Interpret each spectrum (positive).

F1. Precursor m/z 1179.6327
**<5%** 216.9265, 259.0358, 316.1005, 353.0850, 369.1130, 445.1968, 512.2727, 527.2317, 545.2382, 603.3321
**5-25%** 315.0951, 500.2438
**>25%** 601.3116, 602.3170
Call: Ion formula C56H102NaO20P2+; adduct and structure open. This ion alone may not settle the call. Some main peaks are unassigned, so the spectrum may be mixed. Observed at 7.3 min.

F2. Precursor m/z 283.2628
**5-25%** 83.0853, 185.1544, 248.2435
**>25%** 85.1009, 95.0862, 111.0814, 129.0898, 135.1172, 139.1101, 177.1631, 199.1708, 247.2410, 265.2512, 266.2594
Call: Ion formula C18H35O2+; adduct and structure open. A better scan would help confirm this. Estimated probability 0.98. Observed at 7.6 min.
Assigned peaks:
  m/z 83.0853 C6H11+
  m/z 85.1009 C6H13+ loss of C12H22O2
  m/z 95.0862 C7H11+ loss of C11H24O2
  m/z 129.0898 C7H13O2+ loss of C11H22
  m/z 135.1172 C10H15+ loss of C8H20O2
  m/z 247.2410 C18H31+ loss of 2 H2O
  m/z 265.2512 C18H33O+ loss of H2O

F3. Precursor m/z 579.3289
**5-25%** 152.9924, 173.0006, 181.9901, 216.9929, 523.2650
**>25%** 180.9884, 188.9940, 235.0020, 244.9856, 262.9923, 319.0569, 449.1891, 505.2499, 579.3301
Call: Ion formula probably C28H52O10P+. A better scan would help confirm this. Observed at 7.3 min.

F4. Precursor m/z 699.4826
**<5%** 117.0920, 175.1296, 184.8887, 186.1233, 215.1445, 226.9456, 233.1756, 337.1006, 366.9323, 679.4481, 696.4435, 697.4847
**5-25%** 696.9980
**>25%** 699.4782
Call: Ion formula probably C40H68NaO8+. This ion alone may not settle the call. Observed at 8.1 min.

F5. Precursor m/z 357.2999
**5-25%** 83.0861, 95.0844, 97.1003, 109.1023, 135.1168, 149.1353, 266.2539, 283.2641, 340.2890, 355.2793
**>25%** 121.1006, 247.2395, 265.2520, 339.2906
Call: Ion formula C21H41O4+; adduct and structure open. A better scan would help confirm this. Estimated probability 0.97. Observed at 7.2 min.
Assigned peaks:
  m/z 83.0861 C6H11+
  m/z 95.0844 C7H11+
  m/z 97.1003 C7H13+
  m/z 121.1006 C9H13+
  m/z 135.1168 C10H15+
  m/z 265.2520 C18H33O+ loss of C3H8O3

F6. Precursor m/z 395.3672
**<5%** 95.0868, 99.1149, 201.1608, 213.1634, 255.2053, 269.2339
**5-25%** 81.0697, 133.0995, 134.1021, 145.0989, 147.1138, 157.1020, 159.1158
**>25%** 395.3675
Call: Ion formula probably C29H47+. A better scan would help confirm this. Observed at 7.1 min.

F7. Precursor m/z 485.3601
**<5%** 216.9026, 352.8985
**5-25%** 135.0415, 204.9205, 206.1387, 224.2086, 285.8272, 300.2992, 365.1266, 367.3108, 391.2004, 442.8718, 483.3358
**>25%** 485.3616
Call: Ion formula probably C31H49O4+. A better scan would help confirm this. Observed at 7.4 min.

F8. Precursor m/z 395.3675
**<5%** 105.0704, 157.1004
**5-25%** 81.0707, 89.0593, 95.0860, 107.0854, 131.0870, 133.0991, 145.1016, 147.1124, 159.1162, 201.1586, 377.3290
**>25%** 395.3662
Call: Ion formula probably C29H47+. A better scan would help confirm this. Observed at 6.9 min.

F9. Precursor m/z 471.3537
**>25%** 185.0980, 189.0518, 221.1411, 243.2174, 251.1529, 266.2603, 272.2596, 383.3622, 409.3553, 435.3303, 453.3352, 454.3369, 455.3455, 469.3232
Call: No annotation. Observed at 7.0 min.

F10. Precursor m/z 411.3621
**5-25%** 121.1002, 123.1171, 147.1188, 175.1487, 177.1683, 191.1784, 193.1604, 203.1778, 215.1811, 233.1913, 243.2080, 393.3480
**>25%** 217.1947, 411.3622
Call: Ion formula C29H47O+; adduct and structure open. A better scan would help confirm this. Observed at 7.2 min.

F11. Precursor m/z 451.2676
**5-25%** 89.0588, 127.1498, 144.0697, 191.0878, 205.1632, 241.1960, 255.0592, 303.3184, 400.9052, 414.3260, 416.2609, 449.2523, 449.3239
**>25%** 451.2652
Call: Ion formula probably C23H40NaO7+. This ion alone may not settle the call. Observed at 7.0 min.

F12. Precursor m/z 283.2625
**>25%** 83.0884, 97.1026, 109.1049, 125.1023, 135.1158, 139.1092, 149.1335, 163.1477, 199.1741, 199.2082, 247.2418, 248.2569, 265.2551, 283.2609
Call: Ion formula C18H35O2+; adduct and structure open. Some main peaks are unassigned, so the spectrum may be mixed. Observed at 7.6 min.

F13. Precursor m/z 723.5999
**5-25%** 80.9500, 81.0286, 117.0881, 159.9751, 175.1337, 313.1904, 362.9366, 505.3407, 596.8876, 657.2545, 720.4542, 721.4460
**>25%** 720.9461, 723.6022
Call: Ion formula probably C44H80N2NaO4+. This ion alone may not settle the call. Observed at 8.2 min.

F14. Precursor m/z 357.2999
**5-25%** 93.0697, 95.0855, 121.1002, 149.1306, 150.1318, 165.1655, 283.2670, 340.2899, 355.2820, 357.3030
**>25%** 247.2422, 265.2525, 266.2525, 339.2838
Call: A weak lead: MG 18:1, C21H40O4, [M+H]+. A better scan would help confirm this. Estimated probability 0.64. Observed at 7.2 min.
Assigned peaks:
  m/z 93.0697 C7H9+
  m/z 95.0855 C7H11+
  m/z 121.1002 C9H13+
  m/z 247.2422 C18H31+ loss of C3H10O4
  m/z 265.2525 C18H33O+ loss of C3H8O3
  m/z 357.3030 C21H41O4+ (precursor)

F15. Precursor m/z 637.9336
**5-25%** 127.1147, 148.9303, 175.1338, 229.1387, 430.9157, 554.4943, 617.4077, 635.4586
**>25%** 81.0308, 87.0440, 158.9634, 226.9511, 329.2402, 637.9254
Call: Low-mass fragments fit 87.0440 C4H7O2+. Observed at 8.1 min.

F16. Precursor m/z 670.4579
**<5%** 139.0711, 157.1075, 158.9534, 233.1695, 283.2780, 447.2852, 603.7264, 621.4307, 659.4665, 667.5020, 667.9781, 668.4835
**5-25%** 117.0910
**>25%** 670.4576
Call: Low-mass fragments fit 157.1075 C6H13N4O+, 117.0910 C6H13O2+. Observed at 7.8 min.

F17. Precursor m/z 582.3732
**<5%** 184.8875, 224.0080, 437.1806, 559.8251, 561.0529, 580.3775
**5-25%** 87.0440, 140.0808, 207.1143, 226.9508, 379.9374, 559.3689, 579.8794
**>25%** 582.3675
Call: Low-mass fragments fit 140.0808 C6H10N3O+, 87.0440 C4H7O2+. Observed at 7.8 min.

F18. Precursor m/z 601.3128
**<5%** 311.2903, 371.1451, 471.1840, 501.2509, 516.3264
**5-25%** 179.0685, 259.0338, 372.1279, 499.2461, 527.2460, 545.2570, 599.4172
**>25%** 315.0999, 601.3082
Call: Ion formula C28H51NaO10P+; adduct and structure open. A better scan would help confirm this. Observed at 7.3 min.

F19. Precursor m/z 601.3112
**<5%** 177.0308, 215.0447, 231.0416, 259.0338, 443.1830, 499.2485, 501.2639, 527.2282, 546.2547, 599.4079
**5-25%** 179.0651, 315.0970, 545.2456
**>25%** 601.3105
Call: Likely formula C28H51O10P ([M+Na]+, ion C28H51NaO10P+). Observed at 7.3 min.

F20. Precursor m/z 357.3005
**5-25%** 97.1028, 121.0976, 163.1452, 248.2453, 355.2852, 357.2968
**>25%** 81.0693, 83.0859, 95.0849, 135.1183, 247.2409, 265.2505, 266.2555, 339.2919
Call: Ion formula C21H41O4+; adduct and structure open. A better scan would help confirm this. Observed at 7.2 min.

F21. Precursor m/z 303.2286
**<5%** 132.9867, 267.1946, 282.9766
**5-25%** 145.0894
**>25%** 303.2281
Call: Ion formula probably C18H32NaO2+. A better scan would help confirm this. Observed at 7.2 min.

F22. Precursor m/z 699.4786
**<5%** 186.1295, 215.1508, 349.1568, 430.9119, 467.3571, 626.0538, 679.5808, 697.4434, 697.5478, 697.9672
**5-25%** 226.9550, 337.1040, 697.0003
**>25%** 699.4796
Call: Ion formula probably C40H68NaO8+. This ion alone may not settle the call. Observed at 7.9 min.

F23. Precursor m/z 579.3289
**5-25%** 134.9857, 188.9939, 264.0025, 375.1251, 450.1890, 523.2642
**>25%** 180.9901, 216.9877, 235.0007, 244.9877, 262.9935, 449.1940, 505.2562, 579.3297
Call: Ion formula probably C28H52O10P+. Estimated probability 0.67. Observed at 7.3 min.
Assigned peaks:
  m/z 180.9901 C4H6O6P+
  m/z 188.9939 C6H6O5P+
  m/z 235.0007 C7H8O7P+
  m/z 262.9935 C8H8O8P+
  m/z 264.0025 C8H9O8P+•
  m/z 449.1940 C20H34O9P+ loss of C8H18O
  m/z 505.2562 C24H42O9P+ loss of C4H10O
  m/z 523.2642 C24H44O10P+ loss of C4H8
  m/z 579.3297 C28H52O10P+ (precursor)

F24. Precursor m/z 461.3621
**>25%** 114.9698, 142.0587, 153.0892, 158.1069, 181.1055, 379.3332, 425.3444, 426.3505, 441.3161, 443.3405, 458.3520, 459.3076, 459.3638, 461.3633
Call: Ion formula probably C29H49O4+. Observed at 7.1 min.

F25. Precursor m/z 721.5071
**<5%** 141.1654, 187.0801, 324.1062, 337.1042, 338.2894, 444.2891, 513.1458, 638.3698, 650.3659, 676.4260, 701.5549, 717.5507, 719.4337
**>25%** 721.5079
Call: Ion formula probably C36H74NaO12+. This ion alone may not settle the call. Observed at 6.9 min.

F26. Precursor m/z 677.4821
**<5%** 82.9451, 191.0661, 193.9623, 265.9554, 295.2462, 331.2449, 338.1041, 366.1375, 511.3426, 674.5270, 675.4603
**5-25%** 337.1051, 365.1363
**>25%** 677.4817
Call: Ion formula probably C34H70NaO11+. This ion alone may not settle the call. Observed at 6.9 min.

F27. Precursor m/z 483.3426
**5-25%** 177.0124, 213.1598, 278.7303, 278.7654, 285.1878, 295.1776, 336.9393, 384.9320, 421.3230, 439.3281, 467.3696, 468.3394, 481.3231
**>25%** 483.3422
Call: Ion formula C29H48NaO4+; adduct and structure open. This ion alone may not settle the call. Observed at 7.1 min.

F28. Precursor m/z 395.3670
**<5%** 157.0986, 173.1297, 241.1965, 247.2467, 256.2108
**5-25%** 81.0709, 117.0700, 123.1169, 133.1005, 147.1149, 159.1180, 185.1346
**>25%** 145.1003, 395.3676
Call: Ion formula C29H47+; adduct and structure open. A better scan would help confirm this. Observed at 7.0 min.

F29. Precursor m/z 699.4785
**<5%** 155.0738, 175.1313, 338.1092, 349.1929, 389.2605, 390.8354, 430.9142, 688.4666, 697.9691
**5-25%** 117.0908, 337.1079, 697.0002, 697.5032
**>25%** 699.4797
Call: Ion formula probably C40H68NaO8+. This ion alone may not settle the call. Observed at 8.0 min.

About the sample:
Organism: Homo sapiens
Instrument: maXis
Material: feces
Title: Danone fermentation study
